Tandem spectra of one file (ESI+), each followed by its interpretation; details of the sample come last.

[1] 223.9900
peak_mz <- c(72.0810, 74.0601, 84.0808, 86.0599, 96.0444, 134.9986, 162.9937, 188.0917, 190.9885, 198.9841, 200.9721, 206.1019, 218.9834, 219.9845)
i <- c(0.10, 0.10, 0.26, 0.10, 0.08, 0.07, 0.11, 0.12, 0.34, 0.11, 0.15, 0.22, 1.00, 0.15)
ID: No confident match or formula. Elutes at 0.2 min.

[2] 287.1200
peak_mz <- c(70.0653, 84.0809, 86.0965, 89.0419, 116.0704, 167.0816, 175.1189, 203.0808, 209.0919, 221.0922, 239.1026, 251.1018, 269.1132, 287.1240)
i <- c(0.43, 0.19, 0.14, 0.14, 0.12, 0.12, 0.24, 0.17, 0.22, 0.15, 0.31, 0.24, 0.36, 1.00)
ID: Low-mass fragments fit 116.0704 C5H10NO2+, 86.0965 C5H12N+, 84.0809 C5H10N+, 70.0653 C4H8N+. Often a marker: 86.0965 (leucine or isoleucine immonium), 84.0809 (lysine or pipecolate immonium), 70.0653 (proline immonium); isomers are possible. Elutes at 0.4 min.

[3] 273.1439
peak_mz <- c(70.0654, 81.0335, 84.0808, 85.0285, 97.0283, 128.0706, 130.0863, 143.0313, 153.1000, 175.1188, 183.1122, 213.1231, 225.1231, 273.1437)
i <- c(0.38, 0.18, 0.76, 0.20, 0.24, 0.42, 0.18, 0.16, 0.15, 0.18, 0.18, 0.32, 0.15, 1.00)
ion <- c("C4H8N+", "C5H5O+", "C5H10N+", "C4H5O2+", "C5H5O2+", "C6H10NO2+", "C6H12NO2+", NA, NA, NA, "C9H15N2O2+ loss of C3H6O3", "C10H17N2O3+ loss of C2H4O2", "C11H17N2O3+ loss of CH4O2", "C12H21N2O5+ precursor")
ID: Ion formula probably C12H21N2O5+. Elutes at 0.3 min.

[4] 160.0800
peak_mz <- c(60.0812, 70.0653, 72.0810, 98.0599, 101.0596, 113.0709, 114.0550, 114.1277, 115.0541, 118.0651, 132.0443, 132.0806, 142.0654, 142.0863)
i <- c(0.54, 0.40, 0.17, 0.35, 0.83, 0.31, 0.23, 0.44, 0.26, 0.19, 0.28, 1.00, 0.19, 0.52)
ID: Low-mass fragments fit 98.0599 C5H8NO+, 72.0810 C4H10N+, 70.0653 C4H8N+, 60.0812 C3H10N+. Often a marker: 70.0653 (proline immonium); isomers are possible. Elutes at 0.5 min.

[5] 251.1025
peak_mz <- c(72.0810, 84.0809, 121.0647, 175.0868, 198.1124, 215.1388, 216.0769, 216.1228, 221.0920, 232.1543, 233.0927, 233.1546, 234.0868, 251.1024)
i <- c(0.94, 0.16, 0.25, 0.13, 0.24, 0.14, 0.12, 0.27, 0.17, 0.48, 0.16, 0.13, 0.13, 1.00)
ion <- c("C4H10N+", "C5H10N+", "C8H9O+", "C10H11N2O+ loss of C2H4O3", NA, NA, NA, NA, "C11H13N2O3+ loss of CH2O", NA, "C12H13N2O3+ loss of H2O", NA, NA, "C12H15N2O4+ precursor")
ID: Ion formula probably C12H15N2O4+. Elutes at 0.4 min.

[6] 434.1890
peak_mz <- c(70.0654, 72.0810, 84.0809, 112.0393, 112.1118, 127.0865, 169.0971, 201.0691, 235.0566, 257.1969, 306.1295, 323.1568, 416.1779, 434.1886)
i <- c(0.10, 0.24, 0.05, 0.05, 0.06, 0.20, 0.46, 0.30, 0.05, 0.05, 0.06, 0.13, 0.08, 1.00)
ion <- c("C4H8N+", "C4H10N+", "C5H10N+", "C5H6NO2+", "C7H14N+", "C6H11N2O+", "C8H13N2O2+", NA, NA, "C12H25N4O2+", "C12H24N3O2S2+", "C12H27N4O2S2+", "C17H30N5O3S2+ loss of H2O", "C17H32N5O4S2+ precursor")
ID: Ion C17H32N5O4S2+, likely [M+H]+ of C17H31N5O4S2; structure open. Class: Carboxylic acids and derivatives. Elutes at 0.4 min.

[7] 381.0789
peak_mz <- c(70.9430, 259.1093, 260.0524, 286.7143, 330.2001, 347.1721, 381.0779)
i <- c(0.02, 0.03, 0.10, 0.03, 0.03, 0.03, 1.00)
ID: Reads as inorganic or metal-containing ion. This scan alone may not settle the call. Elutes at 0.3 min.

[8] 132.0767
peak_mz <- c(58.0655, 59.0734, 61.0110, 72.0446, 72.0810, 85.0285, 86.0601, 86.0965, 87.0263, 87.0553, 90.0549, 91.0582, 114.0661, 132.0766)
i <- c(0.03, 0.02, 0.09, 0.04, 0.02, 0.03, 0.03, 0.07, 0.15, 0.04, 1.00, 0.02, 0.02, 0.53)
ion <- c(NA, NA, NA, "C3H6NO+ loss of CH4N2O", NA, NA, NA, NA, NA, NA, "C3H8NO2+ loss of CH2N2", NA, NA, "C4H10N3O2+ precursor")
ID: [M+H]+ of C4H9N3O2, probably Creatine, CN(CC(=O)O)C(=N)N. Class: Carboxylic acids and derivatives. Elutes at 0.3 min.
Possible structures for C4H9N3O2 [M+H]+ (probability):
  Creatine, CN(CC(=O)O)C(=N)N, p=81%
  not listed, p=19%

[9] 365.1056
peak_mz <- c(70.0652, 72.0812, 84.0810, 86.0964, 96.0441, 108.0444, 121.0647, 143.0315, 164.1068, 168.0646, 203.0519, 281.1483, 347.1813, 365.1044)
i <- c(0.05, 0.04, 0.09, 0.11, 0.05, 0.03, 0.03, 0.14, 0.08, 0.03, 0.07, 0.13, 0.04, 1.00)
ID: Losses from the precursor: C6H10O5 to 203.0519. Low-mass fragments fit 164.1068 C10H14NO+, 121.0647 C8H9O+, 108.0444 C6H6NO+, 96.0441 C5H6NO+, 86.0964 C5H12N+, 84.0810 C5H10N+, 72.0812 C4H10N+, 70.0652 C4H8N+. Often a marker: 86.0964 (leucine or isoleucine immonium), 84.0810 (lysine or pipecolate immonium), 70.0652 (proline immonium); isomers are possible. Elutes at 0.5 min.

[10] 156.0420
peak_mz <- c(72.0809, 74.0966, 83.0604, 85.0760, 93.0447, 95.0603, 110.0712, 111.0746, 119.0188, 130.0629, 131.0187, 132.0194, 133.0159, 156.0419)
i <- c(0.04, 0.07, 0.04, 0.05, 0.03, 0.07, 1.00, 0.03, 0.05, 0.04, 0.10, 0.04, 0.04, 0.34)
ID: Reads as inorganic or metal-containing ion. This scan alone may not settle the call. Elutes at 0.2 min.

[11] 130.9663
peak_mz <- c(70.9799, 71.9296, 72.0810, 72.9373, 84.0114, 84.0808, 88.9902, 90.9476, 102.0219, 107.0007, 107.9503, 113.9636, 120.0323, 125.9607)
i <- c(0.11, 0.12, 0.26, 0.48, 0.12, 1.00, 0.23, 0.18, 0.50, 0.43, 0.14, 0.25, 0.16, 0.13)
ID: Likely iron adduct ion: FeC2H5NO2+. Elutes at 0.2 min.

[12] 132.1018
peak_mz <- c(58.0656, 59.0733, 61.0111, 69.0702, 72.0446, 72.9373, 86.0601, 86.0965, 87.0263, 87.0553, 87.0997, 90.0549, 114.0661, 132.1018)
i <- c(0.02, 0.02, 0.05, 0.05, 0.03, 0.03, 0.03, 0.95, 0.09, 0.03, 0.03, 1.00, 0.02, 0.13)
ion <- c(NA, NA, NA, "C5H9+ loss of CH5NO2", NA, NA, NA, "C5H12N+ loss of CH2O2", NA, NA, NA, "C3H8NO2+ loss of C3H6", NA, "C6H14NO2+ precursor")
ID: [M+H]+ of C6H13NO2; a weak lead is Leucine, CC(C)CC(N)C(=O)O or something close to it. Class: Carboxylic acids and derivatives. Elutes at 0.4 min.
Possible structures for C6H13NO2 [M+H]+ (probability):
  Leucine, CC(C)CC(N)C(=O)O, p=54%
  Isoleucine, CCC(C)C(N)C(=O)O, p=6%
  not listed, p=40%

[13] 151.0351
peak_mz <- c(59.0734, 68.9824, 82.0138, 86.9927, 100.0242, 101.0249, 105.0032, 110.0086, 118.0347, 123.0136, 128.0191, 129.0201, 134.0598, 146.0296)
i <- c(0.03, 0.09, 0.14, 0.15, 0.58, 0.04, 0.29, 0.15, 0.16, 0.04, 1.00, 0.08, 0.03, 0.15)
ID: Likely magnesium adduct ion: MgC5H7N2O2+. Elutes at 0.2 min.

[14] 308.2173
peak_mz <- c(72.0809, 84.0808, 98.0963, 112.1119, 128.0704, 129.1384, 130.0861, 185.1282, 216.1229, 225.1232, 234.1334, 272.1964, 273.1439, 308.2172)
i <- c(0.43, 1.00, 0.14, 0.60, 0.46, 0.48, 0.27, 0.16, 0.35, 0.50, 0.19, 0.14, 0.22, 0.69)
ion <- c("C4H10N+", "C5H10N+", "C6H12N+", "C7H14N+", "C6H10NO2+", "C7H17N2+", "C6H12NO2+", NA, "C10H18NO4+ loss of C3H12N2O", NA, "C10H20NO5+ loss of C3H10N2", "C13H26N3O3+ loss of 2 H2O", NA, "C13H30N3O5+ precursor")
ID: Ion C13H30N3O5+, likely [M+H]+ of C13H29N3O5; structure open. This scan alone may not settle the call. Elutes at 0.2 min.

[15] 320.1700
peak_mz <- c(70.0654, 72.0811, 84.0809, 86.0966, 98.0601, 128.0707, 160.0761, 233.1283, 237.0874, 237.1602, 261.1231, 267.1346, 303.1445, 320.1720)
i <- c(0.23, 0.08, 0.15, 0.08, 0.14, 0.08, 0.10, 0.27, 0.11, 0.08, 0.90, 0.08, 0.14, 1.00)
ion <- c("C4H8N+", "C4H10N+", "C5H10N+", "C5H12N+", "C5H8NO+", "C6H10NO2+", "C10H10NO+", "C13H17N2O2+ loss of C2H5N3O", NA, "C13H21N2O2+ loss of C2HN3O", "C14H17N2O3+ loss of CH5N3", NA, "C15H19N4O3+ loss of NH3", "C15H22N5O3+ precursor")
ID: [M+H]+ of C15H21N5O3; a weak lead is N=C(N)NCCCC1NC(=O)C(Cc2ccc(O)cc2)NC1=O or something close to it. Elutes at 0.4 min.
Possible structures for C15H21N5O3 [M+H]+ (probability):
  N=C(N)NCCCC1NC(=O)C(Cc2ccc(O)cc2)NC1=O, p=59%
  not listed, p=41%

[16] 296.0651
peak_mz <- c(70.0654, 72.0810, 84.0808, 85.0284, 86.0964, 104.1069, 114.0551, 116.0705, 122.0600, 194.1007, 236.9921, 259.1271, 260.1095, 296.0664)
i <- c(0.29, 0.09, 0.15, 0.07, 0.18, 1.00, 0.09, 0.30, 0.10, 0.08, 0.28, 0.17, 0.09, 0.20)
ion <- c("C4H8N+", "C4H10N+", "C5H10N+", "C4H5O2+", "C5H12N+", "C5H14NO+ choline", "C5H8NO2+", "C5H10NO2+", "C7H8NO+", NA, "C5H11KO6P+ loss of C3H9N", NA, NA, "C8H20KNO6P+ precursor")
ID: [M+K]+ of C8H20NO6P, probably Glycero-3-phosphocholine, C[N+](C)(C)CCOP(=O)([O-])OCC(O)CO. Class: Glycerophospholipids. This scan alone may not settle the call. Elutes at 0.3 min.
Possible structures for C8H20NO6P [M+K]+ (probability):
  Glycero-3-phosphocholine, C[N+](C)(C)CCOP(=O)([O-])OCC(O)CO, p=81%
  not listed, p=19%

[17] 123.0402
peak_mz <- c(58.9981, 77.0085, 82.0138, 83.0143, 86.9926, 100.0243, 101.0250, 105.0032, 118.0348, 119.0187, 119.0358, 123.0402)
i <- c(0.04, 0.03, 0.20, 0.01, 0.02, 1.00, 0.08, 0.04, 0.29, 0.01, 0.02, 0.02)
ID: Likely magnesium adduct ion: MgC4H7N2O+. Elutes at 0.2 min.

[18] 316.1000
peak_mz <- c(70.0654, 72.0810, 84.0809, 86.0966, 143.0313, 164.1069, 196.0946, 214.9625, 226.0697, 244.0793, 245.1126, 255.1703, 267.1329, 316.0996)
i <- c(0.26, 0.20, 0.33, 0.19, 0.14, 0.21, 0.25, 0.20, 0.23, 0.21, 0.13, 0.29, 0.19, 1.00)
ion <- c("C4H8N+", "C4H10N+", "C5H10N+", "C5H12N+", "C4H8NaO4+", "C10H14NO+", "C8H15NNaO3+", NA, NA, "C8H15NNaO6+ loss of C3H4O2", NA, NA, NA, "C11H19NNaO8+ precursor")
ID: [M+Na]+ of C11H19NO8; best candidate, uncertain: N-Acetylmuramic Acid, CC(=O)NC1C(O)OC(CO)C(O)C1OC(C)C(=O)O. Elutes at 0.4 min.
Possible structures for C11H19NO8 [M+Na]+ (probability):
  N-Acetylmuramic Acid, CC(=O)NC1C(O)OC(CO)C(O)C1OC(C)C(=O)O, p=60%
  not listed, p=40%

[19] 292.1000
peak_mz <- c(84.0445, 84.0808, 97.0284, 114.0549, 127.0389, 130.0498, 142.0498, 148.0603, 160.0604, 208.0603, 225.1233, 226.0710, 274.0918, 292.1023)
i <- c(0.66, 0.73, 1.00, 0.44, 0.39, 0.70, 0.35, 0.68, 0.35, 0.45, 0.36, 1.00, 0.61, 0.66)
ion <- c("C4H6NO+", "C5H10N+", "C5H5O2+", "C5H8NO2+", "C6H7O3+", "C5H8NO3+", "C6H8NO3+", "C5H10NO4+", "C6H10NO4+", "C10H10NO4+ loss of CH8O4", NA, "C10H12NO5+ loss of CH6O3", "C11H16NO7+ loss of H2O", "C11H18NO8+ precursor")
ID: Ion formula probably C11H18NO8+. Elutes at 0.3 min.

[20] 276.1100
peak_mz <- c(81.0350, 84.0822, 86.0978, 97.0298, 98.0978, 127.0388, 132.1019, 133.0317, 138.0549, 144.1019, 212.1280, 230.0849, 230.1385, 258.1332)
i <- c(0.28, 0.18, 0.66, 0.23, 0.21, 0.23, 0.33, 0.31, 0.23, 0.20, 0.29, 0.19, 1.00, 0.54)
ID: Low-mass fragments fit 144.1019 C7H14NO2+, 138.0549 C7H8NO2+, 132.1019 C6H14NO2+, 127.0388 C6H7O3+. Elutes at 0.3 min.

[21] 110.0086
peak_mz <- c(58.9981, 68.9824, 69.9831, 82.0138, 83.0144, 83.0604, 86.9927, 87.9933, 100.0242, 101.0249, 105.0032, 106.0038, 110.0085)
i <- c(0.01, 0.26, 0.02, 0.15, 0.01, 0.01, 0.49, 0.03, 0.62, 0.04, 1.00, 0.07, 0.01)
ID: Likely magnesium adduct ion: MgC3H4NO2+. Elutes at 0.2 min.

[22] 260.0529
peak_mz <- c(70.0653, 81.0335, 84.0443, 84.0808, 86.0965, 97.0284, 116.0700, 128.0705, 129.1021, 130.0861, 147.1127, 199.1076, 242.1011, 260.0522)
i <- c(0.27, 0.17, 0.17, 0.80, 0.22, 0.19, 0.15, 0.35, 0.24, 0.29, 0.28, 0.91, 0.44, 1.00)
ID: Ion formula probably C11H11NNaO5+. This ion alone may not settle the call. Elutes at 0.3 min.

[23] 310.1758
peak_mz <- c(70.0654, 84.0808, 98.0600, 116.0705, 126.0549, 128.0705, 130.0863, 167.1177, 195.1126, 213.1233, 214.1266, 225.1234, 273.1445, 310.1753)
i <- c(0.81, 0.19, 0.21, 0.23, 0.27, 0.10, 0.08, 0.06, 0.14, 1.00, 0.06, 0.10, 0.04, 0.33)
ion <- c("C4H8N+", "C5H10N+", "C5H8NO+", "C5H10NO2+", "C6H8NO2+", "C6H10NO2+", "C6H12NO2+", "C9H15N2O+", "C10H15N2O2+", "C10H17N2O3+ loss of C5H7NO", NA, "C11H17N2O3+ loss of C4H7NO", NA, "C15H24N3O4+ precursor")
ID: [M+H]+ of C15H23N3O4; probably Pro-Pro-Pro, O=C(O)C1CCCN1C(=O)C1CCCN1C(=O)C1CCCN1 or a near isomer. Class: Polypeptides. Elutes at 0.4 min.
Possible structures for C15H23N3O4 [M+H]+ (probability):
  Pro-Pro-Pro, O=C(O)C1CCCN1C(=O)C1CCCN1C(=O)C1CCCN1, p=77%
  not listed, p=23%

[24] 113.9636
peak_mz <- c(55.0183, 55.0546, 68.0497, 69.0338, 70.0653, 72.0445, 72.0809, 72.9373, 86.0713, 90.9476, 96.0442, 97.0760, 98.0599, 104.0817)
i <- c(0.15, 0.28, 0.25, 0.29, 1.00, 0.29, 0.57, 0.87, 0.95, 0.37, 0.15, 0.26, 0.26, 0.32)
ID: Likely iron adduct ion: FeC2H4NO+. Elutes at 0.2 min.

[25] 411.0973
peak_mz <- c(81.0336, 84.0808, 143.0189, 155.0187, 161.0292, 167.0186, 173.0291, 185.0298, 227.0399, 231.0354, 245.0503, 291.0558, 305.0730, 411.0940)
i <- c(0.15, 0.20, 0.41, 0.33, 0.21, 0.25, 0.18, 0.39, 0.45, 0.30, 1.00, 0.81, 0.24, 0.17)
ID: Losses from the precursor: C6H12O6 to 231.0354. Low-mass fragments fit 84.0808 C5H10N+, 81.0336 C5H5O+. Often a marker: 84.0808 (lysine or pipecolate immonium); isomers are possible. Elutes at 0.3 min.

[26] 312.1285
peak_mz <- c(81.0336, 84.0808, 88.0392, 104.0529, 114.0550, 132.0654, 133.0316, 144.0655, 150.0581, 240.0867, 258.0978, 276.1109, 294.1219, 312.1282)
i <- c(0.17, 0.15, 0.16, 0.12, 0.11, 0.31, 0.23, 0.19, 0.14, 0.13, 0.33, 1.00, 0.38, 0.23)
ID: Ion C11H22NO9+, likely [M+H]+ of C11H21NO9; structure open. Elutes at 0.3 min.

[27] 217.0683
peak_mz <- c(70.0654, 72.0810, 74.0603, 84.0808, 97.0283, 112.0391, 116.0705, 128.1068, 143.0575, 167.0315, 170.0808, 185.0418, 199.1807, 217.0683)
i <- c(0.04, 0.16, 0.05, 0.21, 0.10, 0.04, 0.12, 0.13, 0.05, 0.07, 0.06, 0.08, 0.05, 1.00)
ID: Losses from the precursor: CH4O to 185.0418. Low-mass fragments fit 112.0391 C5H6NO2+, 74.0603 C3H8NO+, 70.0654 C4H8N+. Often a marker: 70.0654 (proline immonium); isomers are possible. Elutes at 0.3 min.

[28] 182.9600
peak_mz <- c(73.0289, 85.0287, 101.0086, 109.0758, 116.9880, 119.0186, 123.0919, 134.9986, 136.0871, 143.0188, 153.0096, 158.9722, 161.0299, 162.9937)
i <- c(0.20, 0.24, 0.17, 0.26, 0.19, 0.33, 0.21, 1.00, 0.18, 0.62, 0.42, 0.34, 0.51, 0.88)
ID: Unknown. Elutes at 0.2 min.

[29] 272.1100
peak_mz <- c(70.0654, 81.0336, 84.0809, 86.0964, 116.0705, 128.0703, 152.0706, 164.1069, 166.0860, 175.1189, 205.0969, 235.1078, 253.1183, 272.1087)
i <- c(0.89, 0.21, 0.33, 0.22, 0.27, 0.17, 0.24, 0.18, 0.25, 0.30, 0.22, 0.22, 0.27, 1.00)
ion <- c("C4H8N+", "C5H5O+", "C5H10N+", "C5H12N+", "C5H10NO2+", "C6H10NO2+", "C8H10NO2+", NA, "C9H12NO2+", NA, NA, NA, NA, "C10H19NNaO6+ precursor")
ID: Ion formula probably C10H19NNaO6+. This ion alone may not settle the call. Elutes at 0.5 min.

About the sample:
Sample origin: Rattus
Mass spectrometer: Q Exactive
Preparation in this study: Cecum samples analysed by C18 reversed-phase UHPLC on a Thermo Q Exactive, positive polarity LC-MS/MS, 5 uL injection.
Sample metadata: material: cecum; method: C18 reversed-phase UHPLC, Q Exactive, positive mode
Dataset: SEED - Rat Cecum
Tags: SEED, CMI, rat, cecum
